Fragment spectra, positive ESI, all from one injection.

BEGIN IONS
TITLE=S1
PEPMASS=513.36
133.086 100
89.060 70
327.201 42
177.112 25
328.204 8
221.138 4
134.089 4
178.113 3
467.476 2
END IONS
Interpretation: Small ions: 133.086 C6H13O3+, 89.060 C4H9O2+. Often a marker: 133.086 (polyethylene glycol unit), 89.060 (polyethylene glycol unit); isomers are possible. tR 1134 s.

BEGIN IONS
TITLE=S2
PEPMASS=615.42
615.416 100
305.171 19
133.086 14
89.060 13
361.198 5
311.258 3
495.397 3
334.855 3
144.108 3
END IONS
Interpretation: Small ions: 133.086 C6H13O3+, 89.060 C4H9O2+. Often a marker: 133.086 (polyethylene glycol unit), 89.060 (polyethylene glycol unit); isomers are possible. tR 1149 s.

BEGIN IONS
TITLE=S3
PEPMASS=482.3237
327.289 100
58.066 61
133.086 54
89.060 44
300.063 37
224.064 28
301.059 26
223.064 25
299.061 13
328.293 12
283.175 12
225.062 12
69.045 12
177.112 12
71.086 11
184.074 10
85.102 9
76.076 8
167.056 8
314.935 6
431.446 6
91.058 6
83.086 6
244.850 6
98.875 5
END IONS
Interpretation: Small ions: 89.060 C4H9O2+, 85.102 C6H13+, 83.086 C6H11+, 71.086 C5H11+, 69.045 C3H5N2+. Often a marker: 89.060 (polyethylene glycol unit); isomers are possible. tR 1144 s.

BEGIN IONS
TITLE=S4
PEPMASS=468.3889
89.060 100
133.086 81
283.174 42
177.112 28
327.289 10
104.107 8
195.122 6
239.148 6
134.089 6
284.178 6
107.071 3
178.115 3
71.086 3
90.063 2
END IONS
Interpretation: Small ions: 133.086 C6H13O3+, 104.107 C5H14NO+, 89.060 C4H9O2+. Often a marker: 133.086 (polyethylene glycol unit), 89.060 (polyethylene glycol unit); isomers are possible. tR 1141 s.

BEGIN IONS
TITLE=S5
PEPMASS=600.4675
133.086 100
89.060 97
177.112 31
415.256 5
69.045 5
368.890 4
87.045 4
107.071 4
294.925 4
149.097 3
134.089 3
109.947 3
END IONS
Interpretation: Small ions: 133.086 C6H13O3+, 89.060 C4H9O2+. Often a marker: 133.086 (polyethylene glycol unit), 89.060 (polyethylene glycol unit); isomers are possible. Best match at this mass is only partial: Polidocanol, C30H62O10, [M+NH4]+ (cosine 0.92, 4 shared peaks). tR 1133 s.

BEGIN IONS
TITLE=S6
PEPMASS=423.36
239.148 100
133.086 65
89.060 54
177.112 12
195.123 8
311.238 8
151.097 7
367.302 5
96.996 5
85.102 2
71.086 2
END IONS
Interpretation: Small ions: 133.086 C6H13O3+, 89.060 C4H9O2+. Often a marker: 133.086 (polyethylene glycol unit), 89.060 (polyethylene glycol unit); isomers are possible. tR 1136 s.

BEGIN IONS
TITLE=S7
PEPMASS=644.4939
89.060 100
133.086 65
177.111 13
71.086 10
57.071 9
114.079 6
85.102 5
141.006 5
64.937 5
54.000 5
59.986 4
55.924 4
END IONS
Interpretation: Small ions: 89.060 C4H9O2+, 85.102 C6H13+, 71.086 C5H11+. Often a marker: 89.060 (polyethylene glycol unit); isomers are possible. tR 1148 s.

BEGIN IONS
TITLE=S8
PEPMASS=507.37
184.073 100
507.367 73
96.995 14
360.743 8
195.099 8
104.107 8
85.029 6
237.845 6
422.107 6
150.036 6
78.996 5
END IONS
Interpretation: Small ions: 104.107 C5H14NO+, 85.029 C4H5O2+. tR 1163 s.

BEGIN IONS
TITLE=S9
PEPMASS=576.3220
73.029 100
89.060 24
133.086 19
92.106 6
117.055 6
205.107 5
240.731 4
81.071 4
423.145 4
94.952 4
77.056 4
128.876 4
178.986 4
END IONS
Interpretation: Small ions: 133.086 C6H13O3+, 117.055 C5H9O3+, 89.060 C4H9O2+, 73.029 C3H5O2+. Often a marker: 133.086 (polyethylene glycol unit), 89.060 (polyethylene glycol unit); isomers are possible. tR 1140 s.

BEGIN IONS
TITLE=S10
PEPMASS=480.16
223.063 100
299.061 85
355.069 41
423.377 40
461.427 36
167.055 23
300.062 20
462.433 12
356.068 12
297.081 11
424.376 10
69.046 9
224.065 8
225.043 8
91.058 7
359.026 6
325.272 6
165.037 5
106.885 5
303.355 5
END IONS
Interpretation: Reads as siloxane background ion. tR 1145 s.

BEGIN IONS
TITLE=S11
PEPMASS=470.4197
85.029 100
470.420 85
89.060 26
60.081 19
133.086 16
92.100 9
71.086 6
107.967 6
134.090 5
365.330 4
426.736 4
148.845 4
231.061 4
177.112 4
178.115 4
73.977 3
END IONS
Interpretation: Small ions: 133.086 C6H13O3+, 89.060 C4H9O2+, 85.029 C4H5O2+, 60.081 C3H10N+. Often a marker: 133.086 (polyethylene glycol unit), 89.060 (polyethylene glycol unit), 85.029 (the acylcarnitine marker); isomers are possible. tR 1163 s.

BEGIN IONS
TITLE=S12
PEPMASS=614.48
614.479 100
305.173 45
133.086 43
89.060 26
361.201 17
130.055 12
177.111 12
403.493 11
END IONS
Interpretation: Small ions: 133.086 C6H13O3+, 89.060 C4H9O2+. Often a marker: 133.086 (polyethylene glycol unit), 89.060 (polyethylene glycol unit); isomers are possible. tR 1153 s.

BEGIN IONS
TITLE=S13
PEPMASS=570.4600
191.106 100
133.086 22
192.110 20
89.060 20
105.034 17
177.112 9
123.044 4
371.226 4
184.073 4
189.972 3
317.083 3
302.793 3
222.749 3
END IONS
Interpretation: Small ions: 133.086 C6H13O3+, 89.060 C4H9O2+. Often a marker: 133.086 (polyethylene glycol unit), 89.060 (polyethylene glycol unit); isomers are possible. tR 1156 s.

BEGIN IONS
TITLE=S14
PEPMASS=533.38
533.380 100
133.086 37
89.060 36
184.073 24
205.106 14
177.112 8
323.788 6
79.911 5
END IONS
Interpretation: Small ions: 133.086 C6H13O3+, 89.060 C4H9O2+. Often a marker: 133.086 (polyethylene glycol unit), 89.060 (polyethylene glycol unit); isomers are possible. tR 1152 s.

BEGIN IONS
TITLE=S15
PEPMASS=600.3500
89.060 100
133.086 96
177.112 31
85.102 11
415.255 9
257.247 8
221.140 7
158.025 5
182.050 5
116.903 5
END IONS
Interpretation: Small ions: 89.060 C4H9O2+, 85.102 C6H13+. Often a marker: 89.060 (polyethylene glycol unit); isomers are possible. tR 1158 s.

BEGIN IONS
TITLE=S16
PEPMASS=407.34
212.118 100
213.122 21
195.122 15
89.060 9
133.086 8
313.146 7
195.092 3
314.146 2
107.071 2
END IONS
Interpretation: Small ions: 133.086 C6H13O3+, 89.060 C4H9O2+. tR 1168 s.

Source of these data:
Organism or sample type: Theonella swinhoei
Acquired on: Q Exactive
Study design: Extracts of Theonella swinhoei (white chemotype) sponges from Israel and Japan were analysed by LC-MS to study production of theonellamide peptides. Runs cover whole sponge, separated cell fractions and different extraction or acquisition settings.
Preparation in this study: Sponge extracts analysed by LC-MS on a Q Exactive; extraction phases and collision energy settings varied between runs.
Material: sponge tissue
Dataset: Theonella swinhoei (white chemotype)
MassIVE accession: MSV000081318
